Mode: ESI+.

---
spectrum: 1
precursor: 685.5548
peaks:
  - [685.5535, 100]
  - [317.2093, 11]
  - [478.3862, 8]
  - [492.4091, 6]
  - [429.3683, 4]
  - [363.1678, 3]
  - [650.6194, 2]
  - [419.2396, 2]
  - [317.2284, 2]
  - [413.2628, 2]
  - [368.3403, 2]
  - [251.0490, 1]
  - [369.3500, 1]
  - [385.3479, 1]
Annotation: Ion formula probably C45H74NaO3+. This scan alone may not settle the call. It comes off at 570 s.

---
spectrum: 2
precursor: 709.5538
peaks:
  - [709.5532, 100, "C47H74NaO3+ (precursor)"]
  - [369.3519, 23]
  - [341.2098, 11]
  - [663.5686, 6]
  - [295.2274, 5, "C18H31O3+"]
  - [663.4555, 4]
  - [277.2166, 3, "C18H29O2+"]
  - [551.3279, 2]
  - [495.2647, 2]
  - [663.4171, 2]
  - [707.2802, 2]
  - [576.4124, 2]
  - [668.2482, 2]
  - [370.3564, 1]
Annotation: Tentatively the lipid CE 20:5;O (C47H74O3, [M+Na]+). Estimated probability 0.59. It comes off at 573 s.

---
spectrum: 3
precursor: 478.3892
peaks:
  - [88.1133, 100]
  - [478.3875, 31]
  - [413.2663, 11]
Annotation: Ion formula probably C29H52NO4+. It comes off at 570 s.

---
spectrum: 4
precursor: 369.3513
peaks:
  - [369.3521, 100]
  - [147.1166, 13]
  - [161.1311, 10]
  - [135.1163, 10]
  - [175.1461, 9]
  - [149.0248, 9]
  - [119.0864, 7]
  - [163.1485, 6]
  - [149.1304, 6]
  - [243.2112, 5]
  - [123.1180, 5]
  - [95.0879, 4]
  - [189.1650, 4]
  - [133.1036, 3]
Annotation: Composition C27H45+; not identified further. This scan alone may not settle the call. It comes off at 569 s.

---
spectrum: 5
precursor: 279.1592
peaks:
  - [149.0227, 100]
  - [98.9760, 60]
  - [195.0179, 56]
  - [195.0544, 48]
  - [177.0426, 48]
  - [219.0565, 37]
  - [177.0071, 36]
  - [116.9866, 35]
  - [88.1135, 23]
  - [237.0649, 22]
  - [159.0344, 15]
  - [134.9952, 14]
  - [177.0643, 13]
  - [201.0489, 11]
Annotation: Likely formula C16H22O4 ([M+H]+, ion C16H23O4+). Much of the strong signal is not assigned to this ion. It comes off at 574 s.

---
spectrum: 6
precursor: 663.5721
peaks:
  - [369.3520, 100, "C27H45+"]
  - [663.5734, 31, "C45H75O3+ (precursor)"]
  - [295.2271, 27, "C18H31O3+"]
  - [277.2162, 12, "C18H29O2+"]
  - [607.3888, 10]
  - [495.2670, 9]
  - [551.3237, 6]
Annotation: Likely formula C45H74O3 ([M+H]+, ion C45H75O3+). Class: Steroids and steroid derivatives. Estimated probability 0.97. It comes off at 573 s.
Structure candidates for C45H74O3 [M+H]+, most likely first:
CCCCCc1oc(CCCCCCC(=O)OC2CCC3(C)C(=CCC4C3CCC3(C)C(C(C)CCCC(C)C)CCC43)C2)c(C)c1C (0.14)
none of these (0.86)

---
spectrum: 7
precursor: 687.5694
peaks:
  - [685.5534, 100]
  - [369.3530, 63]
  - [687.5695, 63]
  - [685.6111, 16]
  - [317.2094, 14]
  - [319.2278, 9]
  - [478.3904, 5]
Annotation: Ion formula probably C47H75O3+. This scan alone may not settle the call. It comes off at 571 s.

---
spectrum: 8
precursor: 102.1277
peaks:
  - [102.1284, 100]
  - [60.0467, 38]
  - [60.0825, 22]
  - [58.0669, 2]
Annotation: Ion formula probably C6H16N+. It comes off at 572 s.

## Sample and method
Organism: Mus musculus
Sample: treatment: maternal control diet plus BPA; material: plasma; time: 10 months
Study: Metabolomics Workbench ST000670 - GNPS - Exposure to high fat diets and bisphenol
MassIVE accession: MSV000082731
